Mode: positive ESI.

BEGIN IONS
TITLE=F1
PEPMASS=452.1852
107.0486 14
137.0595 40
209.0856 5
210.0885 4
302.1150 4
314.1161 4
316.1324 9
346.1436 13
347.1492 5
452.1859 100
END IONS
Tentative formulas, best first: C21H30N3O6S+ (88% of fragment height). Retention time: 380 s.

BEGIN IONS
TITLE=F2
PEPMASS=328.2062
119.0849 36 C9H11+
194.0949 17
197.1159 12
206.0983 7
208.1124 73 C15H14N+ (loss of C9H12)
209.1172 21
210.1273 30 C15H16N+ (loss of C9H10)
236.1409 19
241.0522 10
328.2047 100 precursor
END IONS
Best ion formula, uncertain: C24H26N+. Retention time: 392 s.

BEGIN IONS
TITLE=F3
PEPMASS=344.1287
137.0601 10 C8H9O2+
272.1066 19 C19H14NO+ (loss of C3H4O2)
273.1134 9
300.0990 14
301.1080 32
312.1009 12 C21H14NO2+ (loss of CH4O)
328.0976 11 C21H14NO3+ (loss of CH4)
329.1038 49 C21H15NO3+•
330.1101 10
344.1290 100 precursor
END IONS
Likely formula C22H17NO3 ([M+H]+, ion C22H18NO3+). Retention time: 353 s.

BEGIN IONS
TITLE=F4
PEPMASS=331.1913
119.0859 12 C9H11+
133.0990 14
142.0779 14 C11H10+•
147.0805 8 C10H11O+ (loss of C10H16O3)
149.0588 23 C9H9O2+ (loss of C11H18O2)
157.1012 100 C12H13+ (loss of C8H14O4)
158.1076 20
185.1308 24
231.1394 6
295.2285 8
END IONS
Best ion formula, uncertain: C20H27O4+. Retention time: 389 s.

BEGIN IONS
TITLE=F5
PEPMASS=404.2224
137.0596 6 C8H9O2+
169.0887 12 C12H11N+•
193.0856 6 C11H13O3+
210.0912 6 C14H12NO+ (loss of C12H18O2)
224.1071 6 C15H14NO+ (loss of C11H16O2)
254.1544 7 C17H20NO+ (loss of C9H10O2)
266.1539 21 C18H20NO+ (loss of C8H10O2)
267.1575 5
268.1686 3 C18H22NO+ (loss of C8H8O2)
404.2225 100 precursor
END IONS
Likely formula C26H29NO3 ([M+H]+, ion C26H30NO3+). Retention time: 401 s.

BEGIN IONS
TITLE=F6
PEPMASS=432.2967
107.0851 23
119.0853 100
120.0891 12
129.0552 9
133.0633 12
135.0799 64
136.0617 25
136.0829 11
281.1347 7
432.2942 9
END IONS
Small ions: 136.0617 C5H6N5+, 129.0552 C6H9O3+, 119.0853 C9H11+, 107.0851 C8H11+. Tentative formulas, best first: C23H38N5O3+ (90% of fragment height). Retention time: 376 s.

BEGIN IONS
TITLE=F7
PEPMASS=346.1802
107.0500 12 C7H7O+
135.0458 7
137.0595 7 C8H9O2+
210.0913 26 C14H12NO+ (loss of C9H12O)
238.0872 15
239.0879 7
246.1277 100 C18H16N+ (loss of C5H8O2)
247.1294 17
344.1272 13
346.1798 85 precursor
END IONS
Best ion formula, uncertain: C23H24NO2+. Retention time: 305 s.

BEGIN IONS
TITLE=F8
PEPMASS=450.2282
137.0595 14 C8H9O2+
215.0956 5
256.0977 5 C15H14NO3+ (loss of C12H18O2)
270.1088 4
298.1447 4 C18H20NO3+ (loss of C9H12O2)
312.1572 6
314.1744 11 C19H24NO3+ (loss of C8H8O2)
315.1775 3
326.1172 5
450.2276 100 precursor
END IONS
Best ion formula, uncertain: C27H32NO5+. Retention time: 342 s.

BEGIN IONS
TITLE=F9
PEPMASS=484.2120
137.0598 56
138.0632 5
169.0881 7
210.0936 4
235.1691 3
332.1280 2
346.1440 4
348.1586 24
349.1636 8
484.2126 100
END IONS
Small ions: 137.0598 C8H9O2+. Tentative formulas, best first: C22H34N3O7S+ (92% of fragment height). Retention time: 357 s.

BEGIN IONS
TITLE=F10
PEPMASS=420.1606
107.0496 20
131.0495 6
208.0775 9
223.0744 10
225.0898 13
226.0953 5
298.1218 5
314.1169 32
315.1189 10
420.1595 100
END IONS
Reads as metal adduct ion. Retention time: 320 s.

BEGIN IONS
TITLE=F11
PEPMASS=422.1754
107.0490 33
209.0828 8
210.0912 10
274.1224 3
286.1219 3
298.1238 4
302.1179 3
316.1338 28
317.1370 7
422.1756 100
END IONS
Small ions: 107.0490 C7H7O+. Tentative formulas, best first: C20H28N3O5S+ (97% of fragment height). Retention time: 377 s.

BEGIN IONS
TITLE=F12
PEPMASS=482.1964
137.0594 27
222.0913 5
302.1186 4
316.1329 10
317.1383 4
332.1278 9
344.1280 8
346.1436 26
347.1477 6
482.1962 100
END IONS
Tentative formulas, best first: C22H32N3O7S+ (100% of fragment height). Retention time: 336 s.

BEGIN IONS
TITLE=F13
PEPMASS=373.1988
162.0675 100 C10H10O2+•
163.0754 17 C10H11O2+
165.0913 14 C10H13O2+
177.0539 15 C10H9O3+ (loss of C10H21NaO2)
188.0831 16 C12H12O2+•
193.0863 66 C11H13O3+ (loss of C9H17NaO2)
194.0946 15 C11H14O3+•
203.1067 33 C13H15O2+ (loss of C7H15NaO3)
205.0860 14 C12H13O3+ (loss of C8H17NaO2)
208.1082 36
END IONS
Best ion formula, uncertain: C20H30NaO5+. Retention time: 385 s.

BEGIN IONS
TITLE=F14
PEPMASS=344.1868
207.0446 12
211.0768 20
226.0969 10
239.0707 63
254.0926 23
257.0817 89 C15H13O4+ (loss of C5H13N)
258.0840 18
271.0968 41 C16H15O4+ (loss of C4H11N)
286.1195 100 C17H18O4+•
287.1228 17
END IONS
Likely formula C20H22O4 ([M+NH4]+, ion C20H26NO4+). A better scan would help confirm this. Retention time: 413 s.
Possible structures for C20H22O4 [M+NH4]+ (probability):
  CC=Cc1cc(OC)c2c(c1)C(C)C(c1ccc(O)c(OC)c1)O2 (13%)
  something else (87%)

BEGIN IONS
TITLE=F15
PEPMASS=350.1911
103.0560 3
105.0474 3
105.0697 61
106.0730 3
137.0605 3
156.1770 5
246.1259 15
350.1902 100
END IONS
Small ions: 105.0697 C8H9+. Tentative formulas, best first: C16H33NO3PS+ (53% of fragment height). Retention time: 343 s.

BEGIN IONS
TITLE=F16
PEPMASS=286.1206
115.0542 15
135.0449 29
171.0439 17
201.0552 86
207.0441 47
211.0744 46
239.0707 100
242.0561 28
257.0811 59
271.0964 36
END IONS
Small ions: 115.0542 C9H7+. Tentative formulas, best first: C13H21NO4P+ (74% of fragment height). Retention time: 412 s.

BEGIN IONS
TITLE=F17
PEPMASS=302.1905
246.1277 100 C18H16N+ (loss of C4H8)
247.1309 18
302.1906 39 precursor
END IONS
Best ion formula, uncertain: C22H24N+. Retention time: 321 s.

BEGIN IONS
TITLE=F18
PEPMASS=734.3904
165.0909 100 C10H13O2+
166.0941 12
381.1682 19 C23H25O5+
END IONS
Tentatively C=CCc1cc(OC)c(OC(C)Cc2ccc(O)c(OC)c2)c(OC)c1 (C21H26O5, [2M+NH4]+). Class: Phenols. This ion alone may not settle the call. Retention time: 406 s.

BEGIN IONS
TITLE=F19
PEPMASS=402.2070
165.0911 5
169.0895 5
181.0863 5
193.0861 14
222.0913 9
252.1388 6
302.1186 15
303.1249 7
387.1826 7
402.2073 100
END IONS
Small ions: 165.0911 C10H13O2+. Retention time: 374 s.

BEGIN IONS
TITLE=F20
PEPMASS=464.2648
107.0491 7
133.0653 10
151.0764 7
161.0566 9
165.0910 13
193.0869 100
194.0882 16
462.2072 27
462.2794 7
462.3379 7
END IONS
Small ions: 165.0910 C10H13O2+, 107.0491 C7H7O+. Retention time: 402 s.

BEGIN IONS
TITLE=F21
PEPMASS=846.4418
119.0853 77 C9H11+
120.0890 7
135.0801 33 C9H11O+
147.0652 7 C6H11O4+
281.1384 27 C15H21O5+
282.1415 5
415.2117 100 C24H31O6+
416.2151 27
437.1939 65
438.1968 6
END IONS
Best ion formula, uncertain: C48H64NO12+. This ion alone may not settle the call. Retention time: 379 s.

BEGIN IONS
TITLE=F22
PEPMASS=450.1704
137.0593 20 C8H9O2+
208.0754 13 C14H10NO+
223.0748 8 C15H11O2+
253.0858 15 C16H13O3+ (loss of C13H11NO)
255.1019 9 C16H15O3+ (loss of C13H9NO)
300.1028 7 C20H14NO2+ (loss of C9H10O2)
314.1174 12 C21H16NO2+ (loss of C8H8O2)
344.1285 13 C22H18NO3+ (loss of C7H6O)
356.1289 7 C23H18NO3+ (loss of C6H6O)
450.1703 100 precursor
END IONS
Best ion formula, uncertain: C29H24NO4+. Retention time: 358 s.

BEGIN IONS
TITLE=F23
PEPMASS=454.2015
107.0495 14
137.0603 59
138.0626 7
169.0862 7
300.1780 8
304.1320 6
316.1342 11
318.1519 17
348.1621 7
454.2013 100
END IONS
Small ions: 169.0862 C9H13O3+, 107.0495 C7H7O+. Retention time: 353 s.

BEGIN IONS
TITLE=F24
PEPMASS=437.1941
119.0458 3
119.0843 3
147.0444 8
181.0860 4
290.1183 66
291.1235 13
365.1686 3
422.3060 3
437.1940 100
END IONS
Best ion formula, uncertain: C26H29O6+. A better scan would help confirm this. Retention time: 381 s.

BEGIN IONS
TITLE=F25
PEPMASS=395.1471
201.0536 13 C12H9O3+ (loss of C9H15NaO3)
216.0754 100 C11H13NaO3+•
217.0806 10
277.1842 7
392.2555 6
395.1471 48 precursor
END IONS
Tentatively C=CCc1cc(OC)c(OC(C)C(O)c2ccc3c(c2)OCO3)c(OC)c1 or a related isomer (C21H24O6, [M+Na]+). Retention time: 419 s.
Possible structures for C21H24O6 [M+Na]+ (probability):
  C=CCc1cc(OC)c(OC(C)C(O)c2ccc3c(c2)OCO3)c(OC)c1 (26%)
  something else (74%)

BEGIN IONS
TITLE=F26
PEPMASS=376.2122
105.0702 11 C8H9+
133.0644 30 C9H9O+
137.0597 38 C8H9O2+
165.0911 100 C10H13O2+
166.0942 10
END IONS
Tentatively C=CCc1cc(OC)c(OC(C)Cc2ccc(O)c(OC)c2)c(OC)c1 (C21H26O5, [M+NH4]+). Retention time: 406 s.
Possible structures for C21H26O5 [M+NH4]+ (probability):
  C=CCc1cc(OC)c(OC(C)Cc2ccc(O)c(OC)c2)c(OC)c1 (65%)
  something else (35%)

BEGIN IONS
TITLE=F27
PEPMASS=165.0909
79.0548 29 C6H7+ (loss of C4H6O2)
94.0410 18 C6H6O+•
95.0500 21 C6H7O+ (loss of C4H6O)
103.0545 45 C8H7+ (loss of C2H6O2)
105.0442 32
105.0698 69 C8H9+ (loss of C2H4O2)
122.0365 41 C7H6O2+•
133.0652 17 C9H9O+ (loss of CH4O)
135.0426 17
137.0597 100 C8H9O2+ (loss of C2H4)
END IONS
Tentatively Isoeugenol, CC=Cc1ccc(O)c(OC)c1 or a related isomer (C10H12O2, [M+H]+). Class: Phenols. Retention time: 406 s.
Possible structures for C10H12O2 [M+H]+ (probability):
  Isoeugenol, CC=Cc1ccc(O)c(OC)c1 (34%)
  2-methoxy-5-[(E)-prop-1-enyl]phenol, CC=Cc1ccc(OC)c(O)c1 (7%)
  something else (59%)

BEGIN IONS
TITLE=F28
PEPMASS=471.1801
131.0490 25 C9H7O+
137.0588 12 C8H9O2+
147.0439 100 C9H7O2+
148.0483 11
201.0541 19 C12H9O3+
203.0705 7 C12H11O3+
205.0506 7
265.1227 10 C18H17O2+
333.1120 16 C21H17O4+ (loss of C8H10O2)
471.1830 11 precursor
END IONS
Best ion formula, uncertain: C29H27O6+. Retention time: 346 s.

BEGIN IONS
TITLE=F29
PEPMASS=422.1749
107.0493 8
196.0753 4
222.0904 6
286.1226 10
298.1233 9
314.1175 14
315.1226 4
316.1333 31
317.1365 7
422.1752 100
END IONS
Small ions: 107.0493 C7H7O+. Tentative formulas, best first: C20H28N3O5S+ (94% of fragment height). Retention time: 327 s.

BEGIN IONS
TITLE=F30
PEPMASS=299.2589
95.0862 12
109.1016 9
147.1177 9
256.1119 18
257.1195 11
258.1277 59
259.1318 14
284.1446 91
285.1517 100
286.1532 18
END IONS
Small ions: 109.1016 C8H13+. Retention time: 403 s.

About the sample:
Source given for the study: food metagenome
Mass spectrometer: maXis
Study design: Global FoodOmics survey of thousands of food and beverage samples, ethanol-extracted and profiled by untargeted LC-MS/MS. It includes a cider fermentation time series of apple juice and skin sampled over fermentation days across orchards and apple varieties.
Extract: ethanol-water
Material: food
Method: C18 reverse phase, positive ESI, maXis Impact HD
Dataset: GFOP - Food - Plate1-26;28
Repository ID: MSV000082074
